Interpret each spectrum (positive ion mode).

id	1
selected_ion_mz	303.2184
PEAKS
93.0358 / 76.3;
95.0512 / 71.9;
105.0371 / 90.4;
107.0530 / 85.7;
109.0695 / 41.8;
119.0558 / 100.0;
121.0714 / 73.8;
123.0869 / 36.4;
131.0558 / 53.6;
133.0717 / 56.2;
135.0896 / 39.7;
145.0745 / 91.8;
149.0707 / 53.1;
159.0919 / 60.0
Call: Unassigned. It comes off at 3 s.

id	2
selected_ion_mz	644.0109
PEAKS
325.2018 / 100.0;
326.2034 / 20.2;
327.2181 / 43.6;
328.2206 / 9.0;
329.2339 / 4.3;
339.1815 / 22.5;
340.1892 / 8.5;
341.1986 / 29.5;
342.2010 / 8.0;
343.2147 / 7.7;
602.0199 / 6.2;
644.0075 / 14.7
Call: Likely inorganic or metal-containing ion. This scan alone may not settle the call. It comes off at 6 s.

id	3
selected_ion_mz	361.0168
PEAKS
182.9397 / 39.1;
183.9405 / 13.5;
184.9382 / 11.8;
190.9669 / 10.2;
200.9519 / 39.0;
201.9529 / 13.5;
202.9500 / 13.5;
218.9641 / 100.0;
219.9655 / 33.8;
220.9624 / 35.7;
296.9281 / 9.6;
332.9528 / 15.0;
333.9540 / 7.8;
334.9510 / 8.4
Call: Likely inorganic or metal-containing ion. It comes off at 13 s.

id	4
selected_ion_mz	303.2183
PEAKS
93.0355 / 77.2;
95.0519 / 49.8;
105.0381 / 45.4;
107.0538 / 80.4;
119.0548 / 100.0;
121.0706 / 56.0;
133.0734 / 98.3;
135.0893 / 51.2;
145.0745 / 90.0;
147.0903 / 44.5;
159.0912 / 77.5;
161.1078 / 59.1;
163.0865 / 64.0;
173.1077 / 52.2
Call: Fragments with one fitting formula: 173.1077 C11H13N2+, 161.1078 C10H13N2+. It comes off at 40 s.

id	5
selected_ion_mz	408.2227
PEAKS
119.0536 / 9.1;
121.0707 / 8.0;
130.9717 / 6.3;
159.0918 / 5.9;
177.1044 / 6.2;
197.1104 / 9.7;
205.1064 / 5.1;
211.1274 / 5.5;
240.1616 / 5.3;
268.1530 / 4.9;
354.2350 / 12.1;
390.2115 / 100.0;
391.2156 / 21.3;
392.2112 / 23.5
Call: Mass differences fit H2O to 390.2115. It comes off at 59 s.

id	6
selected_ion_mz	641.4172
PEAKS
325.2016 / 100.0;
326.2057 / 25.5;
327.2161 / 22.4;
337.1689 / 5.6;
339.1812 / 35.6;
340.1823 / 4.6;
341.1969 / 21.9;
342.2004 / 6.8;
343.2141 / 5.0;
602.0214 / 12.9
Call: Formula candidates: C37H57N2O7+, score 0.21. It comes off at 67 s.

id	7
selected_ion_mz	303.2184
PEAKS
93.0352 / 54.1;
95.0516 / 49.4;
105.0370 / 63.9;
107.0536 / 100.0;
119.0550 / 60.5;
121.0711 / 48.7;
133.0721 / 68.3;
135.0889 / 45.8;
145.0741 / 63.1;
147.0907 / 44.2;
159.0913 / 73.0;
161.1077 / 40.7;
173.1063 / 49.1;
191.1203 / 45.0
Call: Fragments with one fitting formula: 161.1077 C10H13N2+. It comes off at 78 s.

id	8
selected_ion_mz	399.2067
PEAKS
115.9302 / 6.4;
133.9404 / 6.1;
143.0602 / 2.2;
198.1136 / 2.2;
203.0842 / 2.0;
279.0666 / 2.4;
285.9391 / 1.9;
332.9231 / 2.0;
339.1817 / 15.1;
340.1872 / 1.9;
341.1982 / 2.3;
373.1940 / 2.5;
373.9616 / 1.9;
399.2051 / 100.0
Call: Best ion formula, uncertain: C26H27N2O2+. This scan alone may not settle the call. It comes off at 92 s.

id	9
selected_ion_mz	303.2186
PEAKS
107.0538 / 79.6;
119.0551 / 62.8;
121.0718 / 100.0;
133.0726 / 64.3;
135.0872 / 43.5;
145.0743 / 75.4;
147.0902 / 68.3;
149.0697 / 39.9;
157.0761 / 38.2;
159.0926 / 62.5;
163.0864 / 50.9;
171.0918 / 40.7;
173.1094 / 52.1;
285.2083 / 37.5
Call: Mass differences fit H2O to 285.2083. Fragments with one fitting formula: 171.0918 C11H11N2+, 157.0761 C10H9N2+. It comes off at 117 s.

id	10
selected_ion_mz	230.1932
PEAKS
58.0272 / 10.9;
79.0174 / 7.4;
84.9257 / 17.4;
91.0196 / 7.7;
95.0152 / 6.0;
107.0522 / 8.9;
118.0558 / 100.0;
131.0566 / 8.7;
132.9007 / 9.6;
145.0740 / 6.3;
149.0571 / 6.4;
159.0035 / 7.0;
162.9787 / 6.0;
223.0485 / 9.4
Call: No annotation. It comes off at 136 s.

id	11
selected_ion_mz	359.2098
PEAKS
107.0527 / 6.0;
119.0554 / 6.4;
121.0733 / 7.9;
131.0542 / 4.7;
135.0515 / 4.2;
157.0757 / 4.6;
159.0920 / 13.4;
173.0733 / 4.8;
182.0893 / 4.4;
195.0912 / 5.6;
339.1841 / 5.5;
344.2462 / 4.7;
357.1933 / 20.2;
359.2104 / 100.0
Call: Fragments with one fitting formula: 157.0757 C10H9N2+. It comes off at 141 s.

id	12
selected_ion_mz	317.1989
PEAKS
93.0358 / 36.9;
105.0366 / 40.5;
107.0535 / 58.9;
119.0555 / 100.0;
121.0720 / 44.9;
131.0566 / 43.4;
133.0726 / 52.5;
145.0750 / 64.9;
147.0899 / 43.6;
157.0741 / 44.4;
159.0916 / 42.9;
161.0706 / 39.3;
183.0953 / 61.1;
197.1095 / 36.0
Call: No annotation. It comes off at 142 s.

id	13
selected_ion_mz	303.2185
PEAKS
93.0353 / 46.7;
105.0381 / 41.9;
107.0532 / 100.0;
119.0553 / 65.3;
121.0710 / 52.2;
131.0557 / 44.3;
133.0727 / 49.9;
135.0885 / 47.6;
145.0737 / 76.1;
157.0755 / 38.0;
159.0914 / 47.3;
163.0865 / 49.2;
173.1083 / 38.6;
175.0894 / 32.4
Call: Fragments with one fitting formula: 157.0755 C10H9N2+. It comes off at 151 s.

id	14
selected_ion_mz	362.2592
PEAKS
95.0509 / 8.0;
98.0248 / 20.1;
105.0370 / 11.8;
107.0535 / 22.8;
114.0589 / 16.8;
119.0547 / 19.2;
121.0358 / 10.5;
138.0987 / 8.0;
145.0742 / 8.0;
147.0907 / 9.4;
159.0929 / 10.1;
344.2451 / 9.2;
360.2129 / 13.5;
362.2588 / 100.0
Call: Not annotated. It comes off at 153 s.

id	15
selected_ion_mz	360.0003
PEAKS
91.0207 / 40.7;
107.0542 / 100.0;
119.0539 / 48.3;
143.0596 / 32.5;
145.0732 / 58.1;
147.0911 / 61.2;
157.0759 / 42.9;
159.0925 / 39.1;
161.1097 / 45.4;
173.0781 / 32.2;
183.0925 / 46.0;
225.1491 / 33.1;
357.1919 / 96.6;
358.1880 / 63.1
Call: Fragments with one fitting formula: 157.0759 C10H9N2+. It comes off at 159 s.

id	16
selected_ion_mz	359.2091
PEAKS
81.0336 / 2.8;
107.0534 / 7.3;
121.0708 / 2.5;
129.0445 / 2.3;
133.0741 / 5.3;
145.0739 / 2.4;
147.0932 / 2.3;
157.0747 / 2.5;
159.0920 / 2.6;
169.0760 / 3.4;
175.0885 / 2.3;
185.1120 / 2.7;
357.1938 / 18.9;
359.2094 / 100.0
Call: Fragments with one fitting formula: 129.0445 C8H5N2+, 81.0336 C5H5O+. It comes off at 170 s.

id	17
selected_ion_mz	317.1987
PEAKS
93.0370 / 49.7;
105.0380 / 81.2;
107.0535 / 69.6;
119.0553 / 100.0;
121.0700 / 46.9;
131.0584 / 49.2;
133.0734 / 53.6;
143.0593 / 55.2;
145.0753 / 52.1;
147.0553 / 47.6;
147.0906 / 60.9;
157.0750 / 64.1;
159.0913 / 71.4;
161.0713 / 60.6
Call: No confident match or formula. It comes off at 178 s.

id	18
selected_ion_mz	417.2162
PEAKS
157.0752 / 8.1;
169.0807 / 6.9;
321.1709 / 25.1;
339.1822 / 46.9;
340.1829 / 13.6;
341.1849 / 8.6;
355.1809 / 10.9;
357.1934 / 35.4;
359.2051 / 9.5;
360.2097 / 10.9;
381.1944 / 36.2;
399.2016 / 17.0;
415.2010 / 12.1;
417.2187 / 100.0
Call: Mass differences fit 2 H2O to 381.1944, C2H4O2 to 357.1934. It comes off at 183 s.

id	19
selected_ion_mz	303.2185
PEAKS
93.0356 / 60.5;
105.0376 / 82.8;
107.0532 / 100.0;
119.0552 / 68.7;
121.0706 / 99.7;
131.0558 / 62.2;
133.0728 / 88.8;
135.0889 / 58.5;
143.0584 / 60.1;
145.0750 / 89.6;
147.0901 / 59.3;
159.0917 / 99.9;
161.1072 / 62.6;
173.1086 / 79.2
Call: Fragments with one fitting formula: 161.1072 C10H13N2+. It comes off at 193 s.

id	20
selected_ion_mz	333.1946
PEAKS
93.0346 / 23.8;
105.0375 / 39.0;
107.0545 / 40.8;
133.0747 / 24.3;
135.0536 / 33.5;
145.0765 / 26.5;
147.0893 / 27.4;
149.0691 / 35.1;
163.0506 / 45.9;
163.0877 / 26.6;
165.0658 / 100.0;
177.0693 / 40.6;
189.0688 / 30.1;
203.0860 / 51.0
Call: Fragments with one fitting formula: 145.0765 C9H9N2+. It comes off at 195 s.

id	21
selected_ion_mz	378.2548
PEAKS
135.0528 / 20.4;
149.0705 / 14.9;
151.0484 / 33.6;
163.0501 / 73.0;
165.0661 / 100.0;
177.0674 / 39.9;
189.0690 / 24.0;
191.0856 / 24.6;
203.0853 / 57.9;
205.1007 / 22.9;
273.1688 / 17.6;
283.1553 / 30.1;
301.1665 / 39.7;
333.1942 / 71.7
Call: Unknown. It comes off at 196 s.

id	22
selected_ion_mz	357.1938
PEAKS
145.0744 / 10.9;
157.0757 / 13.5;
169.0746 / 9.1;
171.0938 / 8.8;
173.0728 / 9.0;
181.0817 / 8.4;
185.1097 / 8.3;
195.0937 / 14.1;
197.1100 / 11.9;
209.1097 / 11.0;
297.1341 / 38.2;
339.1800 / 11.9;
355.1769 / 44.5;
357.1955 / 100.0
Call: Fragments with one fitting formula: 157.0757 C10H9N2+. It comes off at 198 s.

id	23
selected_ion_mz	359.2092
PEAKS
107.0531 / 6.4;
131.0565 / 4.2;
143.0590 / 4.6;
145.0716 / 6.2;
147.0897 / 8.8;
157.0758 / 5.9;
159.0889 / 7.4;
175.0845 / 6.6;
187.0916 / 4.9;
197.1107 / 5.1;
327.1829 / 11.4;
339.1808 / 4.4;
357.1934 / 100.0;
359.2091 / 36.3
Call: Mass differences fit CH4O to 327.1829. Fragments with one fitting formula: 157.0758 C10H9N2+. It comes off at 203 s.

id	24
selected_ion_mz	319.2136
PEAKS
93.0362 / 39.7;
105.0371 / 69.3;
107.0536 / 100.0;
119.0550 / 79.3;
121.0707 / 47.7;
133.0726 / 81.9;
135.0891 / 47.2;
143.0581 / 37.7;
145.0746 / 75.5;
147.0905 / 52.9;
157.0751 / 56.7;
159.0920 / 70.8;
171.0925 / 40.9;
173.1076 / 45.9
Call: Fragments with one fitting formula: 173.1076 C11H13N2+. It comes off at 203 s.

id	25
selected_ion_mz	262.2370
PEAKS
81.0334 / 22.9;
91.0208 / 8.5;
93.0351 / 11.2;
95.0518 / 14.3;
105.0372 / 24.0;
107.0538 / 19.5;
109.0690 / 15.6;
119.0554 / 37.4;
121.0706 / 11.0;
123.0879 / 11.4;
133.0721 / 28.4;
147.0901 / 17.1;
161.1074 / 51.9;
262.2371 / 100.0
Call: No annotation. It comes off at 204 s.

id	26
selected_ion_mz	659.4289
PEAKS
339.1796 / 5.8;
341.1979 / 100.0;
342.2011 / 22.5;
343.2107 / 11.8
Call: Best ion formula, uncertain: C40H60NaO6+. This scan alone may not settle the call. It comes off at 207 s.

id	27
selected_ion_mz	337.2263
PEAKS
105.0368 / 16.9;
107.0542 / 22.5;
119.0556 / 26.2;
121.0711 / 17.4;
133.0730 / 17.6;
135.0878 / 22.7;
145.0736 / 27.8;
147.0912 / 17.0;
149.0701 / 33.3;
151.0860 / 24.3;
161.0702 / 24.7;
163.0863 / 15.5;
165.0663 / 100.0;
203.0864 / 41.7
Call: Not annotated. It comes off at 214 s.

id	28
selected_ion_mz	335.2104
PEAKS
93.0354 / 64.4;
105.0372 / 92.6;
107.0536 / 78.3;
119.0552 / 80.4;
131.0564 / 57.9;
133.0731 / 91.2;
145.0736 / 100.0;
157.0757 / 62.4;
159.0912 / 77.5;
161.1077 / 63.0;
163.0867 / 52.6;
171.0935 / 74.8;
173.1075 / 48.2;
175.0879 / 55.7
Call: Fragments with one fitting formula: 173.1075 C11H13N2+, 161.1077 C10H13N2+, 157.0757 C10H9N2+. It comes off at 228 s.

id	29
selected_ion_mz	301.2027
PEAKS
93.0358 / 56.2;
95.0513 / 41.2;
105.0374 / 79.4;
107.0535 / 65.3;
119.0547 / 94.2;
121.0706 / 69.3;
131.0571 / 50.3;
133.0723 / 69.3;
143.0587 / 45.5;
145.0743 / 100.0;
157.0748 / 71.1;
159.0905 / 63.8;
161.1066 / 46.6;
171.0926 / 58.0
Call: Not annotated. It comes off at 228 s.

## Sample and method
Species: Sarcophyton glaucum
Acquired on: maXis
This injection: material: soft coral tissue, dried; genotype: clade F; latitude and longitude as deposited: 6.98 N, 134.22 E; method: C18 reverse phase, ESI positive, maXis; extract: dichloromethane-methanol (1:1)
Dataset: Sarcophyton coral samples from Palau
Tags: coral
